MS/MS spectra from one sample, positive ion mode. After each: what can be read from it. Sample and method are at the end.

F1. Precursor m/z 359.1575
DOMINANT, > 30 %:
204.0631 [C9H11NNaO3+]; 359.1573 [C17H24N2NaO5+ (precursor)]
INTERMEDIATE, 10–30 %:
206.0423 [C8H9NNaO4+]
MINOR, ≤ 10 %:
70.0654 [C4H8N+]; 71.0494 [C4H7O+]; 72.0811; 81.0699 [C6H9+]; 86.0963 [C5H12N+]; 91.0541 [C7H7+]; 100.0757; 101.0597 [C5H9O2+]; 103.0548 [C8H7+]; 118.0860 [C5H12NO2+]; 123.0433; 126.0914 [C7H12NO+]; 131.0486 [C9H7O+]; 146.0572; 149.0595 [C9H9O2+]; 193.0127 [C9H5O5+]; 202.1219 [C13H16NO+]; 205.0669; 220.1325 [C13H18NO2+]; 221.0649; 223.0752 [C15H11O2+]; 249.0997; 267.1099 [C14H16N2NaO2+]; 327.1300 [C16H20N2NaO4+]; 340.1550
Result: Tentative composition C17H24N2NaO5+. A better scan would help confirm this. Confidence 0.74. Elutes at 191 s.

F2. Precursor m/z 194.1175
DOMINANT, > 30 %:
135.0439 [C8H7O2+]; 194.1172 [C11H16NO2+ (precursor)]
INTERMEDIATE, 10–30 %:
58.0655 [C3H8N+]
MINOR, ≤ 10 %:
55.0547; 71.9520; 79.0544; 81.0337; 81.0700 [C6H9+]; 91.0541; 93.0698; 95.0853; 97.1008; 105.0696 [C8H9+]; 107.0488 [C7H7O+]; 107.0853 [C8H11+]; 119.0850; 131.0856 [C10H11+]; 133.1012 [C10H13+]; 135.0802; 135.1171; 136.0471; 138.1274; 147.1164; 148.0751 [C9H10NO+]; 166.1223 [C10H16NO+]; 171.0377; 175.1108; 180.0436
Result: Tentatively (4-carboxyphenyl)methyl-trimethylazanium, C[N+](C)(C)Cc1ccc(C(=O)O)cc1 or a related isomer (C11H16NO2, [M]+). Confidence 0.51. Elutes at 193 s.
Possible structures for C11H16NO2 [M]+ (probability): (4-carboxyphenyl)methyl-trimethylazanium, C[N+](C)(C)Cc1ccc(C(=O)O)cc1 0.45 | (3-carboxyphenyl)methyl-trimethylazanium, C[N+](C)(C)Cc1cccc(C(=O)O)c1 0.06 | something else 0.49

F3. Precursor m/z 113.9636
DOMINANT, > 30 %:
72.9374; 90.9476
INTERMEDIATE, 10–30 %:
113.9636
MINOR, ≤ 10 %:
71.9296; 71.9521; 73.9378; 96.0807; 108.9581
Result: Likely iron adduct ion: FeC2H4NO+. Confidence 0.97. Elutes at 190 s.

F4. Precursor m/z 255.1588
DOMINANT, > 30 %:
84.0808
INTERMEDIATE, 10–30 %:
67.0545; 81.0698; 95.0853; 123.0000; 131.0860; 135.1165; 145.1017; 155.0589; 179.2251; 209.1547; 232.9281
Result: Mass differences fit CH2O2 to 209.1547. Fragments with one fitting formula: 135.1165 C10H15+, 95.0853 C7H11+, 84.0808 C5H10N+, 81.0698 C6H9+, 67.0545 C5H7+. No formula scored well. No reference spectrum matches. Elutes at 191 s.

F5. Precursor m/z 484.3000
DOMINANT, > 30 %:
110.0711 [C5H8N3+]; 156.0769 [C6H10N3O2+]; 484.3018 [C24H42N3O7+ (precursor)]
INTERMEDIATE, 10–30 %:
84.0806 [C5H10N+]
MINOR, ≤ 10 %:
70.0655 [C4H8N+]; 86.0968 [C5H12N+]; 112.0870 [C5H10N3+]; 116.0700 [C5H10NO2+]; 178.0523; 238.9698; 284.1299; 354.2023 [C17H28N3O5+]; 438.2961 [C23H40N3O5+]; 466.2931
Result: Tentative composition C24H42N3O7+. Confidence 0.62. Elutes at 193 s.

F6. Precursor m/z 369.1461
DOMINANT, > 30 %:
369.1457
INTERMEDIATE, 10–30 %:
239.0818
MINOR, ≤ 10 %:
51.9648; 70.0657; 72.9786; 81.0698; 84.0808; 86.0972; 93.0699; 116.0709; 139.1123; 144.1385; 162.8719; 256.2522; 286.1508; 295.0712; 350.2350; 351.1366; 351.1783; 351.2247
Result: Mass differences fit H2O to 351.1366. Fragments with one fitting formula: 144.1385 C8H18NO+, 139.1123 C9H15O+, 116.0709 C5H10NO2+, 93.0699 C7H9+, 84.0808 C5H10N+, 81.0698 C6H9+, 70.0657 C4H8N+. Candidate ion formulas, none certain: C17H25N2O5S+, score 0.17. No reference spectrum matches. Elutes at 192 s.

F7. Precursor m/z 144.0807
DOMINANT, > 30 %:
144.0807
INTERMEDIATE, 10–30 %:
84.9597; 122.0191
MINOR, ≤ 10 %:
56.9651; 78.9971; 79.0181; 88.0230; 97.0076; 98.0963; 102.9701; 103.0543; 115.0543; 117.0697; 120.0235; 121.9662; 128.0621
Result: The ion is C10H10N+. This ion alone may not settle the call. Elutes at 190 s.

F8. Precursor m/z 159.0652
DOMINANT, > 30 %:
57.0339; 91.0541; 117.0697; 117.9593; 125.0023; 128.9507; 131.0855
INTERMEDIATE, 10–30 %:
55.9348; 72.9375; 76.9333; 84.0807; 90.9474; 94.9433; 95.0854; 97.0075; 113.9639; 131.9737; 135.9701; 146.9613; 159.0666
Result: Fragments with one fitting formula: 91.0541 C7H7+, 57.0339 C3H5O+. No formula scored well. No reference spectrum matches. Elutes at 190 s.

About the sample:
Organism or sample type: Mus musculus
MS platform: Q Exactive
Extract: methanol-water (1:1)
Material: stool
Sleep: sleep deprivation
Method: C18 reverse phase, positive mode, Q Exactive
Time: surgery
Treatment: MV
Latitude and longitude as deposited: 42.06 N, 87.67 W
Strain: C57BL/6N
Dataset: ONR Primary - Stool
Keywords: sleep, GNPS, ONR, Stool, Metabolomics
Repository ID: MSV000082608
